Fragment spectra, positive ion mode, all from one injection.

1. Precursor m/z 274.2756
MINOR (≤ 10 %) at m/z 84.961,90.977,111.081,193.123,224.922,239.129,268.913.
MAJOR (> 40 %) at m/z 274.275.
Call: Ion formula probably C16H36NO2+. The spectrum may be mixed. Elutes at 21.5 min. Energy setting: 25.

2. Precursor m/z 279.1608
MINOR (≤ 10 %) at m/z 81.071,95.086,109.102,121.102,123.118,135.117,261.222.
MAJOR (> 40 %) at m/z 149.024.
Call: C16H23O4+; most likely C16H22O4 as [M+H]+. No structure assigned. Estimated probability 1.00. Elutes at 21.5 min. Energy setting: 25.
Candidates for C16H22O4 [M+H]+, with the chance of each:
  Dibutyl phthalate, CCCCOC(=O)c1ccccc1C(=O)OCCCC 0.30
  Diisobutyl phthalate, CC(C)COC(=O)c1ccccc1C(=O)OCC(C)C 0.07
  Dibutyl terephthalate, CCCCOC(=O)c1ccc(C(=O)OCCCC)cc1 0.04
  di-sec-butyl phthalate, CCC(C)OC(=O)c1ccccc1C(=O)OC(C)CC 0.03
  not listed 0.56
Assigned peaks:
  81.071 C6H9+ (C10H14O4 lost)
  95.086 C7H11+ (C9H12O4 lost)
  109.102 C8H13+ (C8H10O4 lost)
  123.118 C9H15+ (C7H8O4 lost)
  135.117 C10H15+ (C6H8O4 lost)
  149.024 C8H5O3+ (C8H18O lost)

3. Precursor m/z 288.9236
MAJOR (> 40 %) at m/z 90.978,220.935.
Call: Reads as inorganic or metal-containing ion. Estimated probability 0.65. Elutes at 21.5 min. Energy setting: 25.

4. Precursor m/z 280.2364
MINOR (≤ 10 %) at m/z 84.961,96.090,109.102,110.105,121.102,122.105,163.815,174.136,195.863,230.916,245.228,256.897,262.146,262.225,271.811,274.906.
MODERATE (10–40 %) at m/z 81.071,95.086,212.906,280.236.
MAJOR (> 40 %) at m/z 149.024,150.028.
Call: Composition C18H31O2+; not identified further. The selected precursor is its M+1 isotope peak. The spectrum may be mixed. Elutes at 21.5 min. Energy setting: 25.

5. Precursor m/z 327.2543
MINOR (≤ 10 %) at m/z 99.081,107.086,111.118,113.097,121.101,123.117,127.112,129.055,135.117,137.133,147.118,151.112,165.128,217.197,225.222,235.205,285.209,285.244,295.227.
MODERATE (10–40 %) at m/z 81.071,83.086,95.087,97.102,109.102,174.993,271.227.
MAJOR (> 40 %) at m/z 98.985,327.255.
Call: Composition C19H35O4+; not identified further. This scan alone may not settle the call. The spectrum may be mixed. Elutes at 21.5 min. Energy setting: 25.

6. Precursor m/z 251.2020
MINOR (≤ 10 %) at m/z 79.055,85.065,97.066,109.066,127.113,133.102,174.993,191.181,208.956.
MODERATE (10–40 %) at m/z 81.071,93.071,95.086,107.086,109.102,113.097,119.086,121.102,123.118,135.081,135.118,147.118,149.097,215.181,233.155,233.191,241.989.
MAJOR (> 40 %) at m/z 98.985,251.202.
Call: Composition C16H27O2+; not identified further. Estimated probability 1.00. Elutes at 21.5 min. Energy setting: 25.
Assigned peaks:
  79.055 C6H7+ (C10H20O2 lost)
  81.071 C6H9+ (C10H18O2 lost)
  85.065 C5H9O+ (C11H18O lost)
  93.071 C7H9+ (C9H18O2 lost)
  95.086 C7H11+ (C9H16O2 lost)
  97.066 C6H9O+ (C10H18O lost)
  107.086 C8H11+ (C8H16O2 lost)
  109.066 C7H9O+ (C9H18O lost)
  109.102 C8H13+ (C8H14O2 lost)
  113.097 C7H13O+ (C9H14O lost)
  119.086 C9H11+ (C7H16O2 lost)
  123.118 C9H15+ (C7H12O2 lost)
  127.113 C8H15O+ (C8H12O lost)
  133.102 C10H13+ (C6H14O2 lost)
  135.081 C9H11O+ (C7H16O lost)
  135.118 C10H15+ (C6H12O2 lost)
  147.118 C11H15+ (C5H12O2 lost)
  149.097 C10H13O+ (C6H14O lost)
  191.181 C14H23+ (C2H4O2 lost)
  215.181 C16H23+ (2 H2O lost)
  233.191 C16H25O+ (H2O lost)
  251.202 C16H27O2+ precursor

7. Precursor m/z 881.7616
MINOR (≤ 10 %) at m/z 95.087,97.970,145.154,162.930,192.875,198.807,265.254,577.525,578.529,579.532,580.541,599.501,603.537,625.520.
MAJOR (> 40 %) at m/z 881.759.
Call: Composition C55H102NaO6+; not identified further. This scan alone may not settle the call. Elutes at 21.5 min. Energy setting: 25.

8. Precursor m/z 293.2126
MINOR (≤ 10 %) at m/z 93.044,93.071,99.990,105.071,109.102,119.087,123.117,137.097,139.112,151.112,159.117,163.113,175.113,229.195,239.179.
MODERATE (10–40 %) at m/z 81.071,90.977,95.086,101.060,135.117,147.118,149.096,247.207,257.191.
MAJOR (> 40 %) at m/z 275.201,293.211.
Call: By mass alone: 147.118 C11H15+, 123.117 C9H15+, 119.087 C9H11+, 109.102 C8H13+, 105.071 C8H9+, 101.060 C5H9O2+, 95.086 C7H11+, 93.071 C7H9+, 81.071 C6H9+. Elutes at 21.5 min. Energy setting: 25.

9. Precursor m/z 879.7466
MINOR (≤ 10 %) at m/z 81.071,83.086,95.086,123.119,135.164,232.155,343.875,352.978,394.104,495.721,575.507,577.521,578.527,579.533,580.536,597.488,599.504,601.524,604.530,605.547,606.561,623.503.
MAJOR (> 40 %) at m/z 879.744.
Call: Composition C55H100NaO6+; not identified further. This scan alone may not settle the call. Elutes at 21.5 min. Energy setting: 25.

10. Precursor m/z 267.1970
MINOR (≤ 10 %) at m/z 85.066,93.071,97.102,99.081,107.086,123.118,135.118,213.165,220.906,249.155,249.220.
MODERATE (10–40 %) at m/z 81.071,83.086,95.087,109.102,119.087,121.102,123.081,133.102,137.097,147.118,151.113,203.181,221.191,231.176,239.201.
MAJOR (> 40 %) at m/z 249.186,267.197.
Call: Composition C16H27O3+; not identified further. Estimated probability 1.00. Elutes at 21.5 min. Energy setting: 25.
Assigned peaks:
  81.071 C6H9+ (C10H18O3 lost)
  83.086 C6H11+ (C10H16O3 lost)
  85.066 C5H9O+ (C11H18O2 lost)
  93.071 C7H9+ (C9H18O3 lost)
  95.087 C7H11+ (C9H16O3 lost)
  97.102 C7H13+ (C9H14O3 lost)
  99.081 C6H11O+ (C10H16O2 lost)
  107.086 C8H11+ (C8H16O3 lost)
  109.102 C8H13+ (C8H14O3 lost)
  119.087 C9H11+ (C7H16O3 lost)
  123.081 C8H11O+ (C8H16O2 lost)
  123.118 C9H15+ (C7H12O3 lost)
  133.102 C10H13+ (C6H14O3 lost)
  135.118 C10H15+ (C6H12O3 lost)
  137.097 C9H13O+ (C7H14O2 lost)
  147.118 C11H15+ (C5H12O3 lost)
  151.113 C10H15O+ (C6H12O2 lost)
  203.181 C15H23+ (CH2O2 + H2O lost)
  213.165 C16H21+ (3 H2O lost)
  231.176 C16H23O+ (2 H2O lost)
  267.197 C16H27O3+ precursor

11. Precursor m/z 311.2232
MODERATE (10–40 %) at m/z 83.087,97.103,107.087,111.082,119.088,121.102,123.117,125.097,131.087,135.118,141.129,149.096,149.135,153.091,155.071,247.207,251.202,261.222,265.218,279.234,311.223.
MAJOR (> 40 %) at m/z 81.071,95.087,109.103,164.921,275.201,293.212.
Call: Composition C18H31O4+; not identified further. Estimated probability 1.00. Elutes at 21.6 min. Energy setting: 25.
Assigned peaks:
  81.071 C6H9+
  83.087 C6H11+
  95.087 C7H11+
  107.087 C8H11+
  109.103 C8H13+
  111.082 C7H11O+
  123.117 C9H15+ (C9H16O4 lost)
  125.097 C8H13O+ (C10H18O3 lost)
  131.087 C10H11+ (C8H20O4 lost)
  135.118 C10H15+ (C8H16O4 lost)
  141.129 C9H17O+ (C9H14O3 lost)
  153.091 C9H13O2+ (C9H18O2 lost)
  155.071 C8H11O3+ (C10H20O lost)
  247.207 C17H27O+ (CH2O2 + H2O lost)
  251.202 C16H27O2+ (C2H4O2 lost)
  265.218 C17H29O2+ (CH2O2 lost)
  311.223 C18H31O4+ precursor

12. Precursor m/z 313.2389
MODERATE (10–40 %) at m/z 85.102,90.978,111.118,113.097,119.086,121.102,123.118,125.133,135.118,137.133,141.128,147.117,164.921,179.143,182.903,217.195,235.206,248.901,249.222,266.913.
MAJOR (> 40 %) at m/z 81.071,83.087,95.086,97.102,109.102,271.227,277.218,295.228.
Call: Composition C18H33O4+; not identified further. Estimated probability 0.99. The spectrum may be mixed. Elutes at 21.6 min. Energy setting: 25.
Assigned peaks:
  81.071 C6H9+
  83.087 C6H11+
  85.102 C6H13+
  95.086 C7H11+
  97.102 C7H13+
  109.102 C8H13+
  111.118 C8H15+
  113.097 C7H13O+
  119.086 C9H11+ (C9H22O4 lost)
  123.118 C9H15+ (C9H18O4 lost)
  125.133 C9H17+ (C9H16O4 lost)
  135.118 C10H15+ (C8H18O4 lost)
  137.133 C10H17+ (C8H16O4 lost)
  141.128 C9H17O+ (C9H16O3 lost)
  147.117 C11H15+ (C7H18O4 lost)
  277.218 C18H29O2+ (2 H2O lost)
  295.228 C18H31O3+ (H2O lost)

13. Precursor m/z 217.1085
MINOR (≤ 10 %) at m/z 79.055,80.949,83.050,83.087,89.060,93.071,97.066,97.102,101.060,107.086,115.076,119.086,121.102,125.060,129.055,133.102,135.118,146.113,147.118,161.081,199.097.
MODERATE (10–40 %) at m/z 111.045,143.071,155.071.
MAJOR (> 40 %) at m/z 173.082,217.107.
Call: By mass alone: 147.118 C11H15+, 129.055 C6H9O3+, 125.060 C7H9O2+, 115.076 C6H11O2+, 111.045 C6H7O2+, 107.086 C8H11+, 101.060 C5H9O2+, 97.066 C6H9O+, 93.071 C7H9+, 89.060 C4H9O2+, 83.087 C6H11+, 83.050 C5H7O+. Elutes at 21.6 min. Energy setting: 25.

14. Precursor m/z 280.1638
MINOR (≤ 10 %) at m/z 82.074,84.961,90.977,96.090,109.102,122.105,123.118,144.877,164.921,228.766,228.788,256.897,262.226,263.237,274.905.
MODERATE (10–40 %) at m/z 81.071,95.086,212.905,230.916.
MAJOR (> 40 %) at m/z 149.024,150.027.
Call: [M+H]+ of C16H22O4; a weak lead is Butyl isobutyl phthalate, CCCCOC(=O)c1ccccc1C(=O)OCC(C)C or something close to it. Likely class: Benzene and substituted derivatives. The selected precursor is its M+1 isotope peak. Estimated probability 0.51. The spectrum may be mixed. Elutes at 21.6 min. Energy setting: 25.

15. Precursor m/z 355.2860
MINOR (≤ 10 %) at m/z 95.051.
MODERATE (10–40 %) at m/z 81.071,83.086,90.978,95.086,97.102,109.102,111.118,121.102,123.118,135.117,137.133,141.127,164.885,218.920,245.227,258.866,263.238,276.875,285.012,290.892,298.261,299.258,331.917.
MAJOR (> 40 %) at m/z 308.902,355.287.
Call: Ion formula probably C21H39O4+. Another ion of the same compound would help confirm this. Elutes at 21.6 min. Energy setting: 25.

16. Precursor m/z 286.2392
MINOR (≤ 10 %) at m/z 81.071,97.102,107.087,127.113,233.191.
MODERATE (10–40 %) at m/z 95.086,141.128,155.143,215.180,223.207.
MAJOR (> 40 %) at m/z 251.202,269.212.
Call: C16H32NO3+; most likely C16H28O3 as [M+NH4]+. No structure assigned. Estimated probability 0.85. Elutes at 21.6 min. Energy setting: 25.
Assigned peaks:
  81.071 C6H9+
  95.086 C7H11+ (C9H21NO3 lost)
  97.102 C7H13+ (C9H19NO3 lost)
  107.087 C8H11+ (C8H21NO3 lost)
  127.113 C8H15O+ (C8H17NO2 lost)
  141.128 C9H17O+ (C7H15NO2 lost)
  155.143 C10H19O+ (C6H13NO2 lost)
  223.207 C15H27O+ (CH5NO2 lost)
  269.212 C16H29O3+ (NH3 lost)

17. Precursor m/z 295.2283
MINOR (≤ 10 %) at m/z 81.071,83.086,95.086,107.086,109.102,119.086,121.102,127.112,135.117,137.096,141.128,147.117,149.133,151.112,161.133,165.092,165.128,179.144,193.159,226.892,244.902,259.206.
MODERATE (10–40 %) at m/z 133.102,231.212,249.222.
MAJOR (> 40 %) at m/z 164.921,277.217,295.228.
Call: Composition C18H31O3+; not identified further. Elutes at 21.6 min. Energy setting: 25.

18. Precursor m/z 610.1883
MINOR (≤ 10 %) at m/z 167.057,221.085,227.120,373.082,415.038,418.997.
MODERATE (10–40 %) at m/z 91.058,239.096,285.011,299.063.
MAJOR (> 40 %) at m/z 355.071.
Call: Reads as siloxane background ion. Estimated probability 0.95. Elutes at 21.6 min. Energy setting: 25.

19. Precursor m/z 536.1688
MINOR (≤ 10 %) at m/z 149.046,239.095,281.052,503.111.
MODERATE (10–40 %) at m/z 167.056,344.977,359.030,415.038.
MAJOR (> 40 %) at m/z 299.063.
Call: Reads as siloxane background ion. Estimated probability 0.95. Elutes at 21.6 min. Energy setting: 25.

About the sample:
Organism or sample type: Mus musculus
Mass spectrometer: Thermo Q Exactive Plus Orbitrap
Sample metadata: time: 16 weeks; genotype: LBP overexpression knock-in (LBP KI/KI); material: liver; treatment: high-fat diet; method: positive mode, reversed phase C18; chromatography: Reversed phase; ACQUITY UPLC CSH C18 (100 x 2.1mm,1.7um)
Study: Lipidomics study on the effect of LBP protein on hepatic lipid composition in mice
